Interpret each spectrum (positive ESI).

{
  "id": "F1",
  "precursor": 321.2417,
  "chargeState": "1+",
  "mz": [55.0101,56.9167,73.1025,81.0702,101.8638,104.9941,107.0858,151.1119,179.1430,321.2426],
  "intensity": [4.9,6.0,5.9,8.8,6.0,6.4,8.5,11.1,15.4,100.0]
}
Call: Tentative composition C20H33O3+. Eluted at 6.5 min.
Peak formulas, by exact mass: 81.0702 C6H9+; 107.0858 C8H11+; 151.1119 C10H15O+; 179.1430 C12H19O+; 321.2426 C20H33O3+ precursor
Candidates for C20H32O3 [M+H]+, with the chance of each: C=C(C)C1CCC(C)C(=O)CCC(C)CC(=O)CC(C)C(=O)C1 (0.09); CC(=O)OC1CC(C)(C)CC2(C1)CC1(C)CC(=O)C2C(C)(C)C1 (0.05); none of these (0.86)

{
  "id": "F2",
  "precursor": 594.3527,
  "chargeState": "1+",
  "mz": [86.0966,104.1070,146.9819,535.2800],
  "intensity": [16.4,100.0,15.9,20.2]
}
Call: A weak lead: LPC 22:4, C30H54NO7P, [M+Na]+. Eluted at 6.5 min.
Peak formulas, by exact mass: 86.0966 C5H12N+; 104.1070 C5H14NO+; 146.9819 C2H5NaO4P+; 535.2800 C27H45NaO7P+ (loss of C3H9N)

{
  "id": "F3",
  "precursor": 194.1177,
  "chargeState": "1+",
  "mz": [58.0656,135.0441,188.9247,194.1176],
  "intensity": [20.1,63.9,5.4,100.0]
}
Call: [M]+ of C11H16NO2; best candidate, uncertain: (4-carboxyphenyl)methyl-trimethylazanium, C[N+](C)(C)Cc1ccc(C(=O)O)cc1. Eluted at 6.6 min.
Peak formulas, by exact mass: 58.0656 C3H8N+; 135.0441 C8H7O2+ (loss of C3H9N); 194.1176 C11H16NO2+ precursor
Candidates for C11H16NO2 [M]+, with the chance of each: (4-carboxyphenyl)methyl-trimethylazanium, C[N+](C)(C)Cc1ccc(C(=O)O)cc1 (0.57); (3-carboxyphenyl)methyl-trimethylazanium, C[N+](C)(C)Cc1cccc(C(=O)O)c1 (0.06); none of these (0.37)

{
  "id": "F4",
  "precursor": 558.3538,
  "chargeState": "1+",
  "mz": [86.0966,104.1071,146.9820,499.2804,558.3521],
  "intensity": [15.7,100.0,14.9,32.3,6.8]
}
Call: A weak lead: LPC 19:1, C27H54NO7P, [M+Na]+. Eluted at 6.7 min.
Peak formulas, by exact mass: 86.0966 C5H12N+; 104.1071 C5H14NO+; 146.9820 C2H5NaO4P+; 499.2804 C24H45NaO7P+ (loss of C3H9N); 558.3521 C27H54NNaO7P+ precursor

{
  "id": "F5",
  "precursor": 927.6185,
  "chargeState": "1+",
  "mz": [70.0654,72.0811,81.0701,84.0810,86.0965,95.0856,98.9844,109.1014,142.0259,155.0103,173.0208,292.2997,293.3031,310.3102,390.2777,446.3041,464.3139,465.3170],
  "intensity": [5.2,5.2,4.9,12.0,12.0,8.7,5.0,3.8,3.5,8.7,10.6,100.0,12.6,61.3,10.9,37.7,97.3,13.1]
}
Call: Tentative composition C46H93N2O12P2+. Eluted at 6.5 min.
Peak formulas, by exact mass: 70.0654 C4H8N+; 72.0811 C4H10N+; 81.0701 C6H9+; 84.0810 C5H10N+; 86.0965 C5H12N+; 95.0856 C7H11+; 98.9844 H4O4P+; 155.0103 C3H8O5P+; 173.0208 C3H10O6P+; 292.2997 C20H38N+; 310.3102 C20H40NO+; 390.2777 C20H41NO4P+; 464.3139 C23H47NO6P+

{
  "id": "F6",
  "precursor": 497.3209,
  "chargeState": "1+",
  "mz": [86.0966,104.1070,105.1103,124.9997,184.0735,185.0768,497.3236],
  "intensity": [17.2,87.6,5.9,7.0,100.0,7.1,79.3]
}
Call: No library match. No confident formula. Small ions: 104.1070 C5H14NO+, 86.0966 C5H12N+. Commonly read as 104.1070 (choline), though other structures fit. Eluted at 6.6 min.

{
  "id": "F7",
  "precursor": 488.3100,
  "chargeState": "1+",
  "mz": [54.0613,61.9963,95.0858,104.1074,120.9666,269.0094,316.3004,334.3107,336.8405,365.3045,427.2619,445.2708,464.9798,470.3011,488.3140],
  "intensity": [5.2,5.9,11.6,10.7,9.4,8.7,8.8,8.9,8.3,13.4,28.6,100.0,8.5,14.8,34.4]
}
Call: Ion C23H48NNaO6P+, likely [M+Na]+ of C23H48NO6P; structure open. Eluted at 6.5 min.
Peak formulas, by exact mass: 95.0858 C7H11+; 104.1074 C5H14NO+; 316.3004 C22H38N+; 334.3107 C22H40NO+; 365.3045 C21H42NaO3+; 445.2708 C21H43NaO6P+ (loss of C2H5N); 470.3011 C23H46NNaO5P+ (loss of H2O); 488.3140 C23H48NNaO6P+ precursor

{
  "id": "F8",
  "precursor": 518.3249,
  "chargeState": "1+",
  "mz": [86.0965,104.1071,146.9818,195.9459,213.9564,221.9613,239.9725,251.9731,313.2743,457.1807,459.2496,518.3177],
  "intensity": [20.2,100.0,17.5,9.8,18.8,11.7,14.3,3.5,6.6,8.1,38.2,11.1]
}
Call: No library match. No confident formula. Small ions: 104.1071 C5H14NO+, 86.0965 C5H12N+. Commonly read as 104.1071 (choline), though other structures fit. Eluted at 6.5 min.

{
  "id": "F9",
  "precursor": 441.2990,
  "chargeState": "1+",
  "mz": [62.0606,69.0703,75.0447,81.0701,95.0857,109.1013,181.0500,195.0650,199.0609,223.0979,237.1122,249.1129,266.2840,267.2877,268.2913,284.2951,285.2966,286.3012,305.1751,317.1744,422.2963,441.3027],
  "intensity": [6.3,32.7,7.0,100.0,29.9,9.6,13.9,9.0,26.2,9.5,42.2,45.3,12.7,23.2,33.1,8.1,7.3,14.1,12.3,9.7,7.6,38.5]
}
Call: Ion C28H41O4+, likely [M+H]+ of C28H40O4; structure open. This scan alone may not settle the call. Eluted at 6.5 min.
Peak formulas, by exact mass: 69.0703 C5H9+; 75.0447 C3H7O2+; 81.0701 C6H9+; 95.0857 C7H11+; 109.1013 C8H13+; 181.0500 C9H9O4+; 195.0650 C10H11O4+; 237.1122 C13H17O4+; 249.1129 C14H17O4+; 305.1751 C18H25O4+; 317.1744 C19H25O4+; 441.3027 C28H41O4+ precursor
Candidates for C28H40O4 [M+H]+, with the chance of each: CC(C)=CCCC(C)=CCC1(CC=C(C)C)C(=O)C(CC=C(C)C)=C(O)C(C(=O)O)=C1C (0.04); CC(=O)C1=C(O)C2(CC=C(C)C)CC(CC=C(C)C)C(C)(C)C(CC=C(C)C)(C1=O)C2=O (0.03); CC(C)=CCC(=O)C1=C(O)C2(C)CC(CC=C(C)C)C(C)(C)C(CC=C(C)C)(C1=O)C2=O (0.03); CC(=O)c1c(O)cc(OCC=C(C)CCC=C(C)C)c(CC=C(C)CCC=C(C)C)c1O (0.03); none of these (0.87)

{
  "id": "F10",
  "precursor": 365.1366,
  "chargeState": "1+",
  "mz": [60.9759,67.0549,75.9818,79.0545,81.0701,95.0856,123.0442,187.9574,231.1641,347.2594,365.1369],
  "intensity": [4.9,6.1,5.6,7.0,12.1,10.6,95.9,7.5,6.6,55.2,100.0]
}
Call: Ion C20H22NaO5+, likely [M+Na]+ of C20H22O5; structure open. Eluted at 6.6 min.
Peak formulas, by exact mass: 67.0549 C5H7+; 79.0545 C6H7+; 81.0701 C6H9+; 95.0856 C7H11+; 123.0442 C7H7O2+; 365.1369 C20H22NaO5+ precursor
Candidates for C20H22O5 [M+Na]+, with the chance of each: 2,6-bis[(3,4-dihydroxyphenyl)methyl]cyclohexan-1-one, O=C1C(Cc2ccc(O)c(O)c2)CCCC1Cc1ccc(O)c(O)c1 (0.10); none of these (0.90)

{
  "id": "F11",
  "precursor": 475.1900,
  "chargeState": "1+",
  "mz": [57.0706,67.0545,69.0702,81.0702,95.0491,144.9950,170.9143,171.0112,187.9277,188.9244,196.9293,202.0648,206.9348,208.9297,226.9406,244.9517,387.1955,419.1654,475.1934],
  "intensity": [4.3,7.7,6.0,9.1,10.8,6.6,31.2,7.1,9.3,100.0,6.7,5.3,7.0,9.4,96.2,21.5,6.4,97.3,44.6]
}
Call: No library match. No confident formula. Small ions: 95.0491 C6H7O+, 81.0702 C6H9+, 69.0702 C5H9+, 67.0545 C5H7+. Eluted at 6.5 min.

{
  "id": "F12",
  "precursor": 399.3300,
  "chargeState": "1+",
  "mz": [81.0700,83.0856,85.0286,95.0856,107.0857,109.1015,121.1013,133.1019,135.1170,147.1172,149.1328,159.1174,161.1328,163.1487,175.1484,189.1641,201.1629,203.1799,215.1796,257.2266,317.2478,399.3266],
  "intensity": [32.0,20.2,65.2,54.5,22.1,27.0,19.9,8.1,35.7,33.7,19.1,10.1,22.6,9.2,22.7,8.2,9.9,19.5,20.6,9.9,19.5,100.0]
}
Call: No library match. Tentative formulas, best first: C24H47O2S+ (89% of fragment height). Small ions: 163.1487 C12H19+, 161.1328 C12H17+, 159.1174 C12H15+, 149.1328 C11H17+, 147.1172 C11H15+, 135.1170 C10H15+, 133.1019 C10H13+, 121.1013 C9H13+, 109.1015 C8H13+, 107.0857 C8H11+, 95.0856 C7H11+, 85.0286 C4H5O2+, 83.0856 C6H11+, 81.0700 C6H9+. Eluted at 6.7 min.

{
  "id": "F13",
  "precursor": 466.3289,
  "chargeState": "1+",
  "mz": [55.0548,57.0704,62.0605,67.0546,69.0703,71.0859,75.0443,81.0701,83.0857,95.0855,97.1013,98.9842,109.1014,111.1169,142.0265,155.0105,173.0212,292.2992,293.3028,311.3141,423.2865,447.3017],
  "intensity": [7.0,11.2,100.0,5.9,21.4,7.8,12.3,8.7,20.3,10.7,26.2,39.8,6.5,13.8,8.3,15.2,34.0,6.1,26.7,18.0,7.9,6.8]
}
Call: Ion C23H49NO6P+, likely [M+H]+ of C23H48NO6P; structure open. Eluted at 6.5 min.
Peak formulas, by exact mass: 55.0548 C4H7+; 57.0704 C4H9+; 62.0605 C2H8NO+; 67.0546 C5H7+; 69.0703 C5H9+; 71.0859 C5H11+; 75.0443 C3H7O2+; 81.0701 C6H9+; 83.0857 C6H11+; 95.0855 C7H11+; 97.1013 C7H13+; 98.9842 H4O4P+; 109.1014 C8H13+; 111.1169 C8H15+; 142.0265 C2H9NO4P+; 155.0105 C3H8O5P+; 173.0212 C3H10O6P+; 292.2992 C20H38N+; 423.2865 C21H44O6P+ (loss of C2H5N)

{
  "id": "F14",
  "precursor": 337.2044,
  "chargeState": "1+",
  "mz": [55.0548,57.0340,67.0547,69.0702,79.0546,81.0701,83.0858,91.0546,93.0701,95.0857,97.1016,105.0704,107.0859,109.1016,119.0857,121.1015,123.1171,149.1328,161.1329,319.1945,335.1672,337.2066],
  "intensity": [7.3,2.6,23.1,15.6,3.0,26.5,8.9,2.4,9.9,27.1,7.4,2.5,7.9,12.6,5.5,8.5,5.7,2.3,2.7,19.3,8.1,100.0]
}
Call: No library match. Tentative formulas, best first: C16H33O5S+ (95% of fragment height); C19H30ClN2O+ (95% of fragment height). Precursor loses H2O to 319.1945. Small ions: 161.1329 C12H17+, 149.1328 C11H17+, 123.1171 C9H15+, 121.1015 C9H13+, 119.0857 C9H11+, 109.1016 C8H13+, 107.0859 C8H11+, 105.0704 C8H9+, 97.1016 C7H13+, 95.0857 C7H11+, 93.0701 C7H9+, 91.0546 C7H7+, 83.0858 C6H11+, 81.0701 C6H9+, 79.0546 C6H7+, 69.0702 C5H9+, 67.0547 C5H7+, 57.0340 C3H5O+, 55.0548 C4H7+. Eluted at 6.5 min.

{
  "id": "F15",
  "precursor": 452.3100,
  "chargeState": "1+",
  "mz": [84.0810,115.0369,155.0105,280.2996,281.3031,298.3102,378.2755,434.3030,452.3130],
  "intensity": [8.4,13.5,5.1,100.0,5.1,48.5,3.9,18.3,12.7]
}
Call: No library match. Tentative formulas, best first: C24H42N3O5+ (73% of fragment height). Small ions: 84.0810 C5H10N+. Eluted at 6.6 min.

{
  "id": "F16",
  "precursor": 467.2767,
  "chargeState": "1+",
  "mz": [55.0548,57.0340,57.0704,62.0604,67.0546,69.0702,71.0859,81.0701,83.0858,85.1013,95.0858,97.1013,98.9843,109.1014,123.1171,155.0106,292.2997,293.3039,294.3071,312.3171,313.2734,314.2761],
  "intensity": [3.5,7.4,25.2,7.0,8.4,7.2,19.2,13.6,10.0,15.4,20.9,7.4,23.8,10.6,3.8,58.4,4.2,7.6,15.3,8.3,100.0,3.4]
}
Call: Tentative composition C22H44O8P+. Eluted at 6.6 min.
Peak formulas, by exact mass: 57.0340 C3H5O+; 57.0704 C4H9+; 67.0546 C5H7+; 69.0702 C5H9+; 71.0859 C5H11+; 81.0701 C6H9+; 83.0858 C6H11+; 85.1013 C6H13+; 95.0858 C7H11+; 97.1013 C7H13+; 98.9843 H4O4P+; 109.1014 C8H13+; 155.0106 C3H8O5P+; 313.2734 C19H37O3+

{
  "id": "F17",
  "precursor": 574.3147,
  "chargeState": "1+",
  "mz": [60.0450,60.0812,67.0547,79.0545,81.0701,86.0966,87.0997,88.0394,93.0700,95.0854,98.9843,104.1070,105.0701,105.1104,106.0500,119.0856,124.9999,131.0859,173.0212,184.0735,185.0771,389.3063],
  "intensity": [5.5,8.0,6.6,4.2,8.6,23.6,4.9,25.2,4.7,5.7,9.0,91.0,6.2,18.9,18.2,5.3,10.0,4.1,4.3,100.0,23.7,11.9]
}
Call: Likely the lipid LPS 22:4 (C28H48NO9P, [M+H]+). Eluted at 6.5 min.
Peak formulas, by exact mass: 60.0450 C2H6NO+; 60.0812 C3H10N+; 67.0547 C5H7+; 79.0545 C6H7+; 81.0701 C6H9+; 86.0966 C5H12N+; 88.0394 C3H6NO2+; 93.0700 C7H9+; 95.0854 C7H11+; 98.9843 H4O4P+; 104.1070 C5H14NO+; 105.0701 C8H9+; 106.0500 C3H8NO3+; 119.0856 C9H11+; 124.9999 C2H6O4P+; 131.0859 C10H11+; 173.0212 C3H10O6P+; 184.0735 C5H15NO4P+; 389.3063 C25H41O3+

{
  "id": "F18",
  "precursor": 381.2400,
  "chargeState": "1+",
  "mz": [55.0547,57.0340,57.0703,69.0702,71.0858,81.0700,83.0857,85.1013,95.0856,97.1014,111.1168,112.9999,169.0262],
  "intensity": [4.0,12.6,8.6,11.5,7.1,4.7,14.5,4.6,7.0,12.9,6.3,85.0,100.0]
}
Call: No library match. Tentative formulas, best first: C18H38O6P+ (98% of fragment height); C23H34NaO3+ (98% of fragment height). If right, neutral C18H37O6P, [M+H]+. Under C18H38O6P+: fragment formulas: 169.0262 C4H10O5P+, 112.9999 CH6O4P+, 111.1168 C8H15+, 97.1014 C7H13+, 95.0856 C7H11+, 85.1013 C6H13+, 83.0857 C6H11+, 81.0700 C6H9+, 71.0858 C5H11+, 69.0702 C5H9+, 57.0703 C4H9+, 57.0340 C3H5O+, 55.0547 C4H7+. Eluted at 6.6 min.

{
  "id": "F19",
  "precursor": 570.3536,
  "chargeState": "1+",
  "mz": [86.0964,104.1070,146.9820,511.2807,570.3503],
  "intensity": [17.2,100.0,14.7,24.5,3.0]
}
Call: A weak lead: LPC 20:2, C28H54NO7P, [M+Na]+. Eluted at 6.7 min.
Peak formulas, by exact mass: 86.0964 C5H12N+; 104.1070 C5H14NO+; 146.9820 C2H5NaO4P+; 511.2807 C25H45NaO7P+ (loss of C3H9N); 570.3503 C28H54NNaO7P+ precursor

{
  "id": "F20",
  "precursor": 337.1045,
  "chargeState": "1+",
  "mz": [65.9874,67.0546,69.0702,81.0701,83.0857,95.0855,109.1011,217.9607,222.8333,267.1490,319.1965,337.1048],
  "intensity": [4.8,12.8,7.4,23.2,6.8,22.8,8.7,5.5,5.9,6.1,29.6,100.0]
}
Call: Tentative composition C18H18NaO5+. Eluted at 6.6 min.
Peak formulas, by exact mass: 67.0546 C5H7+; 69.0702 C5H9+; 81.0701 C6H9+; 83.0857 C6H11+; 95.0855 C7H11+; 109.1011 C8H13+; 337.1048 C18H18NaO5+ precursor

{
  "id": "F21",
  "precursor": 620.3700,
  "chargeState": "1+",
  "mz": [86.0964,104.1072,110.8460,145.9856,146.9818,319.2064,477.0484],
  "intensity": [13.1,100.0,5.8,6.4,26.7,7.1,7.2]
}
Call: A weak lead: LPC 24:5, C32H56NO7P, [M+Na]+. Eluted at 6.7 min.
Peak formulas, by exact mass: 86.0964 C5H12N+; 104.1072 C5H14NO+; 146.9818 C2H5NaO4P+; 319.2064 C23H27O+

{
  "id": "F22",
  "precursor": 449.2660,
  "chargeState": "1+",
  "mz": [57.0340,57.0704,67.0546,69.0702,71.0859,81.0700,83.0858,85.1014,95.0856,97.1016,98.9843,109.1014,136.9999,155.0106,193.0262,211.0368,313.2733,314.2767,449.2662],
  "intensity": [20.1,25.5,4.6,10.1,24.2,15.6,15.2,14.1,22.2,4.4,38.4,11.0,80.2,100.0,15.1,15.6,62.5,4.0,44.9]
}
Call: Ion C22H42O7P+, likely [M+H]+ of C22H41O7P; structure open. Another ion of the same compound would help confirm this. Eluted at 6.6 min.
Peak formulas, by exact mass: 57.0340 C3H5O+; 57.0704 C4H9+; 67.0546 C5H7+; 69.0702 C5H9+; 71.0859 C5H11+; 81.0700 C6H9+; 83.0858 C6H11+; 85.1014 C6H13+; 95.0856 C7H11+; 97.1016 C7H13+; 98.9843 H4O4P+; 109.1014 C8H13+; 136.9999 C3H6O4P+; 155.0106 C3H8O5P+; 193.0262 C6H10O5P+; 211.0368 C6H12O6P+; 313.2733 C19H37O3+; 449.2662 C22H42O7P+ precursor

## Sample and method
Species: Mus musculus
Mass spectrometer: Q Exactive
Extract: methanol-water (1:1)
Method: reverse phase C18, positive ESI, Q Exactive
Material: caecum
Dataset: ABX 3D Mouse Plates 1-16
Accession: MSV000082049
